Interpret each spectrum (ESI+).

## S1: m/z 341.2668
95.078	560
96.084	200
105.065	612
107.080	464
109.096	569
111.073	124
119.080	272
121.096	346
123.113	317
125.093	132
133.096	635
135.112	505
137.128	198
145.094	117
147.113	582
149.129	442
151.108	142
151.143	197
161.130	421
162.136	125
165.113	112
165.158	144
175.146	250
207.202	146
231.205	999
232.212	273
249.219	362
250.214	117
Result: Best ion formula, uncertain: C20H37O4+. Much of the strong signal is not assigned to this ion. It comes off at 6.7 min.

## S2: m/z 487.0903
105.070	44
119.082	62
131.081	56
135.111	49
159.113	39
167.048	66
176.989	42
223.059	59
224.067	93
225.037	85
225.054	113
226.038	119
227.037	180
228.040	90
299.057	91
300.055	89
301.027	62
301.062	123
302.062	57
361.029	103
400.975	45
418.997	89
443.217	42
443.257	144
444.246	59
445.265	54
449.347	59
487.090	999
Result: Low-mass fragments fit 135.111 C5H15N2O2+, 105.070 C8H9+. It comes off at 6.1 min.

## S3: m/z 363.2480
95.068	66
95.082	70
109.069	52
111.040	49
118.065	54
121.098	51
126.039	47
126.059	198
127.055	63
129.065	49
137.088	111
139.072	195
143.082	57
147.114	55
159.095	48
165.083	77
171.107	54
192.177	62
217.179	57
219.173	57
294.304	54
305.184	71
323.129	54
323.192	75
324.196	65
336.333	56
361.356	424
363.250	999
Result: Low-mass fragments fit 118.065 C8H8N+. It comes off at 6.7 min.

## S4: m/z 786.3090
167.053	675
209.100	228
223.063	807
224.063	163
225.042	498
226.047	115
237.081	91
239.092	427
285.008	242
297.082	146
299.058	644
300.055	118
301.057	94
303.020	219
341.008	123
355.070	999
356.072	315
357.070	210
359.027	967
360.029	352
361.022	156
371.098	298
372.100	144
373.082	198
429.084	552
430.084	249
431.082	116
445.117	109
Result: Likely siloxane background ion. Confidence 0.95. It comes off at 10.9 min.

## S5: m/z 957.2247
158.952	55
167.054	193
225.039	58	C10H9O6+
226.046	36	C10H10O6+•
226.954	64
239.089	57	C12H15O5+
240.081	39
286.013	45
299.061	185	C9H15O11+
300.061	79
301.057	46
355.025	55
355.067	148	C8H19O15+
356.071	159
357.065	107
359.022	102
360.020	93	C15H13KO8+•
361.030	71
373.102	50
374.078	63
375.082	63
416.038	37
419.970	54
429.094	41
430.093	44
431.079	40
489.043	37
957.224	999	C39H50KO25+ (precursor)
Result: Best ion formula, uncertain: C39H50KO25+. Confidence 0.65. It comes off at 10.8 min.

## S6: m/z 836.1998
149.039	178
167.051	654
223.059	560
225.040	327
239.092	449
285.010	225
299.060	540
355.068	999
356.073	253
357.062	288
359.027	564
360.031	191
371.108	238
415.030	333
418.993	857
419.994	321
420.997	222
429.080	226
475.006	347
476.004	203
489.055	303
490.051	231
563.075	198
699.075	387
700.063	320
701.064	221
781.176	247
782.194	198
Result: Likely siloxane background ion. A better scan would help confirm this. Confidence 0.93. It comes off at 9.0 min.

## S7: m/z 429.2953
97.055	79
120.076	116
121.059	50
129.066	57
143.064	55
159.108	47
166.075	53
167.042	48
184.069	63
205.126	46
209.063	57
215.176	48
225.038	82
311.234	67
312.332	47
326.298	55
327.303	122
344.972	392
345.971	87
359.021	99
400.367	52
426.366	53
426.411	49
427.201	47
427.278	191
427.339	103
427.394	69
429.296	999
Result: The ion is C25H42NaO4+. This ion alone may not settle the call. It comes off at 7.2 min.

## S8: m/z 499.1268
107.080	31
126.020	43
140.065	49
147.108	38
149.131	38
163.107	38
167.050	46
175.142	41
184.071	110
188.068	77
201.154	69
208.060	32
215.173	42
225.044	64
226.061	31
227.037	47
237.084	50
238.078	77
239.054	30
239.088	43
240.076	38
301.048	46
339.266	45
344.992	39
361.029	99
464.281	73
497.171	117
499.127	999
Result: Low-mass fragments fit 107.080 C3H11N2O2+. It comes off at 7.8 min.

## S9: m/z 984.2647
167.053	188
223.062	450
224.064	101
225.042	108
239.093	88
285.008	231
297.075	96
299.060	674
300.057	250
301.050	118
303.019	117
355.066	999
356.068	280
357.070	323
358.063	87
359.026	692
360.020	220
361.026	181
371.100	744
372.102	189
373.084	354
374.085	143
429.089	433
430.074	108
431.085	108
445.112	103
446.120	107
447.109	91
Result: Likely siloxane background ion. Confidence 0.95. It comes off at 11.4 min.

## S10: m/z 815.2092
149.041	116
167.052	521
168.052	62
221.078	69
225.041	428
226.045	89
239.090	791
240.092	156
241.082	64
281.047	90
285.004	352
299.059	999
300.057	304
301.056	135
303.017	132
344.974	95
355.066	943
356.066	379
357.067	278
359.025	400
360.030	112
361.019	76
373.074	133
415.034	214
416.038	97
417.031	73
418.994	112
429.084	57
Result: Likely siloxane background ion. Confidence 0.95. It comes off at 10.4 min.

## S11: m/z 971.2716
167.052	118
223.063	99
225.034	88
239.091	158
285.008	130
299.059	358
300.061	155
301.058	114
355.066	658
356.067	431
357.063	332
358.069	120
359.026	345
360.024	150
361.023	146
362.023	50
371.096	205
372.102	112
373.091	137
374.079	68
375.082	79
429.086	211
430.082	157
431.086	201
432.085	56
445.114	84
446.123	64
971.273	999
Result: Likely siloxane background ion. Confidence 0.95. It comes off at 11.1 min.

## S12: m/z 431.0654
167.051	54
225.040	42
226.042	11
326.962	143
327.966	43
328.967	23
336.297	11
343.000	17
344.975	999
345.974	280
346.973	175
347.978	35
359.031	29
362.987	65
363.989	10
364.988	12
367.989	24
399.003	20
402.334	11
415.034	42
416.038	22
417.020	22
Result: Likely inorganic or metal-containing ion. Confidence 0.80. It comes off at 6.7 min.

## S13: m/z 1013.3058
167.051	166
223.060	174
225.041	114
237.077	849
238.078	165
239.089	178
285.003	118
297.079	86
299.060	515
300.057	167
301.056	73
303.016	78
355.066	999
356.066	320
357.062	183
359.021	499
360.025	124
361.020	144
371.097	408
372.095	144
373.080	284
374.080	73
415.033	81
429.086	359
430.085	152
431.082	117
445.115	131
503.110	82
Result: Likely siloxane background ion. Confidence 0.95. It comes off at 11.2 min.

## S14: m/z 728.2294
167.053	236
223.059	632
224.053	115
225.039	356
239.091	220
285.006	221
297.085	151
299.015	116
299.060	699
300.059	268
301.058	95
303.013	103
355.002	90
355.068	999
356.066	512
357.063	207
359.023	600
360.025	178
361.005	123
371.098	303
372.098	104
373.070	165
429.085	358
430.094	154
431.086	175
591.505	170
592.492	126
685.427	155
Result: Likely siloxane background ion. Confidence 0.95. It comes off at 10.3 min.

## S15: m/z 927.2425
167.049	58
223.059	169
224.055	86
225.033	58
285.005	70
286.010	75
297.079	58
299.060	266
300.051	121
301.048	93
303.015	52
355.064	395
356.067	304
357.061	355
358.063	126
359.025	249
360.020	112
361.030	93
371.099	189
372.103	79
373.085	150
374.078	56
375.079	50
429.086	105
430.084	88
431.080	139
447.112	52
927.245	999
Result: Likely siloxane background ion. Confidence 0.95. It comes off at 11.1 min.

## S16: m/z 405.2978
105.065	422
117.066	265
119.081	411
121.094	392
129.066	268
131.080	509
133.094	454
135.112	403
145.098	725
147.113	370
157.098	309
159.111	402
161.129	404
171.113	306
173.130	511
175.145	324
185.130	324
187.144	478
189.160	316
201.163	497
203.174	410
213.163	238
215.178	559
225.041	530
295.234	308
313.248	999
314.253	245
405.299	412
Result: The ion is C25H41O4+. A better scan would help confirm this. Much of the strong signal is not assigned to this ion. It comes off at 7.0 min.

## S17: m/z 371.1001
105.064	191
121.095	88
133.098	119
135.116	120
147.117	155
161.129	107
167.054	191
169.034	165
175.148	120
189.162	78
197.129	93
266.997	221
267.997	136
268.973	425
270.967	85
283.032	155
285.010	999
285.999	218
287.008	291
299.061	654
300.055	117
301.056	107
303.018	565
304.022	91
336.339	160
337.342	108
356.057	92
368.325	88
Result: Likely siloxane background ion. A better scan would help confirm this. Confidence 0.93. It comes off at 6.4 min.

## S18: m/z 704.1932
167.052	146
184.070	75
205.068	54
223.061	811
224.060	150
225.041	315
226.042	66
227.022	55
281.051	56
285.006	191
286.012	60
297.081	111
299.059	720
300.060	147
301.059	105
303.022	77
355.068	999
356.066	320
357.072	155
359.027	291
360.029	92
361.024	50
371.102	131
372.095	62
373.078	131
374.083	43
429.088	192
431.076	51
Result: Likely siloxane background ion. Confidence 0.95. It comes off at 7.8 min.

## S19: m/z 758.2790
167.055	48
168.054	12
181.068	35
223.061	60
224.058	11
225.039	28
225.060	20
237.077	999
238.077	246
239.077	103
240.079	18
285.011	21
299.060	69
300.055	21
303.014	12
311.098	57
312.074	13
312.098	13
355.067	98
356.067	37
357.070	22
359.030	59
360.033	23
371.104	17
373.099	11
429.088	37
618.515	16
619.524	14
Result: Formula candidates: C41H44NO13+ (score 0.19, explains 97%). It comes off at 10.3 min.

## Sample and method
Source given for the study: animalia
MS platform: maXis
Preparation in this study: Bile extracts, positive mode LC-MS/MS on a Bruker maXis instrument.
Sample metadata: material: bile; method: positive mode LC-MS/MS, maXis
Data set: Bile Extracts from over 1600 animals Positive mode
